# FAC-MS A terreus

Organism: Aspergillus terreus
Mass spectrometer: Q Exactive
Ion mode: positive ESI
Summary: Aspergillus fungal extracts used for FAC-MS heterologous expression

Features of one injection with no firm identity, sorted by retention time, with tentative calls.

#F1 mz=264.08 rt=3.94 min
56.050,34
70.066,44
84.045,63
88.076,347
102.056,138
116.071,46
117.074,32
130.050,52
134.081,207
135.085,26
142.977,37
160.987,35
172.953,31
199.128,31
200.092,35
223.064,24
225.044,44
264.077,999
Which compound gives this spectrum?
No annotation.

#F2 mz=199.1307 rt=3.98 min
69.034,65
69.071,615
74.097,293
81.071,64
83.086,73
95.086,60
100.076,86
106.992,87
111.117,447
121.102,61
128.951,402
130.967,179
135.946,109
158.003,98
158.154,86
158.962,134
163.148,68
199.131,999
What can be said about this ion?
Unassigned.

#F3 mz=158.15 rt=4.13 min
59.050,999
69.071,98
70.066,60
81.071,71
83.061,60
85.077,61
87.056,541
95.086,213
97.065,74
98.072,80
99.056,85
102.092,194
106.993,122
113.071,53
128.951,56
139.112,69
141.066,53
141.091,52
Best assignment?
Not annotated.

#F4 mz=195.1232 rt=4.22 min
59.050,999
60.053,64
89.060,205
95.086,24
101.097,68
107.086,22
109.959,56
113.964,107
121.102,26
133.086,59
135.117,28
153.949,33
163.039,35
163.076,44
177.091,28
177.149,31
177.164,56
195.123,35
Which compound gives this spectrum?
Fragments with one fitting formula: 133.086 C6H13O3+, 101.097 C6H13O+.

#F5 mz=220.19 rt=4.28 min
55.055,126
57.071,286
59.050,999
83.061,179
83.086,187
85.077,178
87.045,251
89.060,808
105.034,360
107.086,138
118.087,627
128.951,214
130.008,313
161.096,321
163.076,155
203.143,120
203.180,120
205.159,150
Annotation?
Fragments with one fitting formula: 118.087 C5H12NO2+.

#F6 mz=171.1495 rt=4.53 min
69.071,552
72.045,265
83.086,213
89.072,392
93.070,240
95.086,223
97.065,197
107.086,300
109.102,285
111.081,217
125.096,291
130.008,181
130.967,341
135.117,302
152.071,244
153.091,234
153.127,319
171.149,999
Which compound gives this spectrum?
Fragments with one fitting formula: 125.096 C8H13O+, 109.102 C8H13+, 89.072 C3H9N2O+.

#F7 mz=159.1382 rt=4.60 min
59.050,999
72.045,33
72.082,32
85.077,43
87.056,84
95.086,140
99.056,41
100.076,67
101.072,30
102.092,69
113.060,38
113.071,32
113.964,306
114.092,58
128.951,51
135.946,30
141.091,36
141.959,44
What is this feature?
Fragments with one fitting formula: 114.092 C6H12NO+, 102.092 C5H12NO+, 100.076 C5H10NO+.

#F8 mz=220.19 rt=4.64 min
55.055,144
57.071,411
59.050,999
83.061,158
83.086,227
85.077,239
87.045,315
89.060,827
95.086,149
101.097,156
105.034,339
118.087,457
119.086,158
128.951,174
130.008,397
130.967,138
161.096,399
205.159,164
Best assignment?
Fragments with one fitting formula: 118.087 C5H12NO2+, 101.097 C6H13O+.

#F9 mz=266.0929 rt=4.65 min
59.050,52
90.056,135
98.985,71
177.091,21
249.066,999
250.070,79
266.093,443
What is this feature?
Not annotated.

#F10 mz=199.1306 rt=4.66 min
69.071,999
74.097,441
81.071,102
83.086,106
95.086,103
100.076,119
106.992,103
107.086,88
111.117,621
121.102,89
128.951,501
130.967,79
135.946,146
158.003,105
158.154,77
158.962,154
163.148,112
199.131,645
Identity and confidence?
Not annotated.

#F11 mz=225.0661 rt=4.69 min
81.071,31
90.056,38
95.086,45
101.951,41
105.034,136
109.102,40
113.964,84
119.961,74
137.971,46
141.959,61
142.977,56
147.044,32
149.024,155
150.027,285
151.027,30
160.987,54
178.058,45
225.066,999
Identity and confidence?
Fragments with one fitting formula: 109.102 C8H13+.

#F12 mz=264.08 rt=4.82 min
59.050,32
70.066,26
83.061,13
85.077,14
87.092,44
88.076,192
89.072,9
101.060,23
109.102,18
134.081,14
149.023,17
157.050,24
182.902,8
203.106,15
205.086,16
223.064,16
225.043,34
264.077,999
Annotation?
Fragments with one fitting formula: 109.102 C8H13+, 85.077 C4H9N2+, 83.061 C4H7N2+.

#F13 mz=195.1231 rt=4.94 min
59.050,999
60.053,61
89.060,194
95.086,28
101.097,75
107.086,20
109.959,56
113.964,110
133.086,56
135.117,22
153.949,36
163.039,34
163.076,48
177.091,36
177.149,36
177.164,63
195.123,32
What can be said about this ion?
Fragments with one fitting formula: 133.086 C6H13O3+, 101.097 C6H13O+, 89.060 C4H9O2+. Commonly read as 89.060 (polyethylene glycol unit), though other structures fit.

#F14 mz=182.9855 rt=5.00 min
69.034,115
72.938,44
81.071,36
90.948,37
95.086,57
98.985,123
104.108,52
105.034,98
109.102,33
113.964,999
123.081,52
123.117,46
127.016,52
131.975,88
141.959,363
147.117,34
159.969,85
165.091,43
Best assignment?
Unassigned.

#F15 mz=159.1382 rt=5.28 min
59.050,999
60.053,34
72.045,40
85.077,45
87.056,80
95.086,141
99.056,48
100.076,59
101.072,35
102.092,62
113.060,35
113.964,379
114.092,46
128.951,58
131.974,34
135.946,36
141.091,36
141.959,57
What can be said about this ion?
Fragments with one fitting formula: 102.092 C5H12NO+, 100.076 C5H10NO+.

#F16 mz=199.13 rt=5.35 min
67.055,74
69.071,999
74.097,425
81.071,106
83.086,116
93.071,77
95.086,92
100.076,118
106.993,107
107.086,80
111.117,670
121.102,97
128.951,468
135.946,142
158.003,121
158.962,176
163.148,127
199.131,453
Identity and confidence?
No annotation.

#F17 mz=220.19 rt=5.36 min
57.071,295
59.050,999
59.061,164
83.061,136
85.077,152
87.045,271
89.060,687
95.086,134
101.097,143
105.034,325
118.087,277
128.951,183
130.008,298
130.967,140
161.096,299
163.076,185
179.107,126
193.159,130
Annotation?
Fragments with one fitting formula: 118.087 C5H12NO2+, 101.097 C6H13O+.

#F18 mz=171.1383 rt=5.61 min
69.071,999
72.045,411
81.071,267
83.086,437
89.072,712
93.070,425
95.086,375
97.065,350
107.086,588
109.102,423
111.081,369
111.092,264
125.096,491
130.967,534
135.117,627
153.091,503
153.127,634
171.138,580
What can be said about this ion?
Fragments with one fitting formula: 153.127 C10H17O+, 125.096 C8H13O+, 109.102 C8H13+.

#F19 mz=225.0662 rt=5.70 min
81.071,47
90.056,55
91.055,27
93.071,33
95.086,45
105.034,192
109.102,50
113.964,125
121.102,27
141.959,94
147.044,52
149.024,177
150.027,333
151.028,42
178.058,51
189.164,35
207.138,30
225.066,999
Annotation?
Fragments with one fitting formula: 109.102 C8H13+, 95.086 C7H11+, 90.056 C3H8NO2+.

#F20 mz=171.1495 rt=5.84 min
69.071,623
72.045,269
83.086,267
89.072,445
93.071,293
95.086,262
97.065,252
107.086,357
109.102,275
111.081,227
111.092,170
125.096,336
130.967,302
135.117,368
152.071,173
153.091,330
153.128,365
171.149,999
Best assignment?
Fragments with one fitting formula: 125.096 C8H13O+, 109.102 C8H13+, 95.086 C7H11+.

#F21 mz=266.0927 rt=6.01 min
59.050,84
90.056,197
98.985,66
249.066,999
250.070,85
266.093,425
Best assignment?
Fragments with one fitting formula: 90.056 C3H8NO2+.

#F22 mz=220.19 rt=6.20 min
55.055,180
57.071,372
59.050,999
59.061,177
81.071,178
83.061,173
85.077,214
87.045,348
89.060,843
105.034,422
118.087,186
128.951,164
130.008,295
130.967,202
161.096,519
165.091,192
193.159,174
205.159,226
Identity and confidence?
Fragments with one fitting formula: 118.087 C5H12NO2+, 89.060 C4H9O2+. Commonly read as 89.060 (polyethylene glycol unit), though other structures fit.

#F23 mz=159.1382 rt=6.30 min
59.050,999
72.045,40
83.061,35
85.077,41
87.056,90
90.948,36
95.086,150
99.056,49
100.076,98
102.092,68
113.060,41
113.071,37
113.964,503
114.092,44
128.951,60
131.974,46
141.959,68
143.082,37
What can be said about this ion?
Fragments with one fitting formula: 102.092 C5H12NO+, 100.076 C5H10NO+.

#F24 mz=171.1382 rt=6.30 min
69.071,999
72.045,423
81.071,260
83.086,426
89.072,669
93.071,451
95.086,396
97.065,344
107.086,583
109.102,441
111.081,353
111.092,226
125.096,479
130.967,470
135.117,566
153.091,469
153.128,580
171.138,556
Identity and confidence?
Fragments with one fitting formula: 153.128 C10H17O+, 125.096 C8H13O+, 109.102 C8H13+.

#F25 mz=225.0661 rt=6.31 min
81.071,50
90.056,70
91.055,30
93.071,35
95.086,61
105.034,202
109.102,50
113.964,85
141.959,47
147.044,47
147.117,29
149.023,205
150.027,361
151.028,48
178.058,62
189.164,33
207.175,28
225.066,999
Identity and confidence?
Fragments with one fitting formula: 109.102 C8H13+, 95.086 C7H11+, 90.056 C3H8NO2+.
